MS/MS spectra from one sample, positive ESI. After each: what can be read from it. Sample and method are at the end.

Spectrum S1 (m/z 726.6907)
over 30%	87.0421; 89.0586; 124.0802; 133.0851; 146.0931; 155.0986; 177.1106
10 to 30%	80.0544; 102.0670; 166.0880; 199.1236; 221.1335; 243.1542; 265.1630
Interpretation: Low-mass fragments fit 89.0586 C4H9O2+. Possible markers: 89.0586 (polyethylene glycol unit). Formula: undetermined. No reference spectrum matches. RT = 4.8 min

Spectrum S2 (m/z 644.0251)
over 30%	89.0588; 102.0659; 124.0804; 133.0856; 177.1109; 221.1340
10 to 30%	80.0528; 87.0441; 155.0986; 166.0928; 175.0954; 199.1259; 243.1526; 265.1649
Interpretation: Low-mass fragments fit 89.0588 C4H9O2+, 87.0441 C4H7O2+. Possible markers: 89.0588 (polyethylene glycol unit). Formula: undetermined. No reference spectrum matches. RT = 5.0 min

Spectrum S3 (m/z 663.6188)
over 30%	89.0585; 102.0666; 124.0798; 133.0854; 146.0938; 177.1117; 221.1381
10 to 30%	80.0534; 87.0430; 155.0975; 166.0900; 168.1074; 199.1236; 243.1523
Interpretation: Low-mass fragments fit 89.0585 C4H9O2+, 87.0430 C4H7O2+. Possible markers: 89.0585 (polyethylene glycol unit). Formula: undetermined. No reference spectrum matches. RT = 4.8 min

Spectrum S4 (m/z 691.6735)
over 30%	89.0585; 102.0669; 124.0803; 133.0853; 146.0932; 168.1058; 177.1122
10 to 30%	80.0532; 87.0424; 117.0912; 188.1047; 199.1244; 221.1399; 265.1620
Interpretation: Low-mass fragments fit 117.0912 C6H13O2+, 89.0585 C4H9O2+. Possible markers: 89.0585 (polyethylene glycol unit). Formula: undetermined. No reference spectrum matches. RT = 4.8 min

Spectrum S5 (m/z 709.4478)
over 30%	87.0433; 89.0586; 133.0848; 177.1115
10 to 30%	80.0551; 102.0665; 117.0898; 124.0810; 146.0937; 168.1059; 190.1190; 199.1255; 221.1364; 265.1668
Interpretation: Low-mass fragments fit 89.0586 C4H9O2+, 87.0433 C4H7O2+. Possible markers: 89.0586 (polyethylene glycol unit). Formula: undetermined. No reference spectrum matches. RT = 4.7 min

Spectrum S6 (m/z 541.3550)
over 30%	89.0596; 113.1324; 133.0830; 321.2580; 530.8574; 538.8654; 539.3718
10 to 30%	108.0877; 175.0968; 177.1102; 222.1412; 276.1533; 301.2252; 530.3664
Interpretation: Low-mass fragments fit 113.1324 C8H17+, 89.0596 C4H9O2+. Possible markers: 89.0596 (polyethylene glycol unit). Formula: undetermined. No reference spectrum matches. RT = 6.8 min

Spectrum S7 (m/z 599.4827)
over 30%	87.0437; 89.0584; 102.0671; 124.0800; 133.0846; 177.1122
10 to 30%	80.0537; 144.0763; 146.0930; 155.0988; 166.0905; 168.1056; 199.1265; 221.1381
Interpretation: Low-mass fragments fit 89.0584 C4H9O2+, 87.0437 C4H7O2+. Possible markers: 89.0584 (polyethylene glycol unit). Formula: undetermined. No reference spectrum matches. RT = 4.7 min

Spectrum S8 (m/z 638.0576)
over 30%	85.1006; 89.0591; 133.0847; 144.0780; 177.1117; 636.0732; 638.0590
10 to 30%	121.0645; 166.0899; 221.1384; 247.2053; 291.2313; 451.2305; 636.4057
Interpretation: Low-mass fragments fit 89.0591 C4H9O2+, 85.1006 C6H13+. Possible markers: 89.0591 (polyethylene glycol unit). Formula: undetermined. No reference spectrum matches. RT = 6.2 min

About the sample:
Sample origin: Homo sapiens
Acquired on: maXis
Study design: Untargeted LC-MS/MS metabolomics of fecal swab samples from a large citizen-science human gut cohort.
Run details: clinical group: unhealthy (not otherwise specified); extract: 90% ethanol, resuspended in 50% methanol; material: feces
Data set: AmericanGut3K dataset
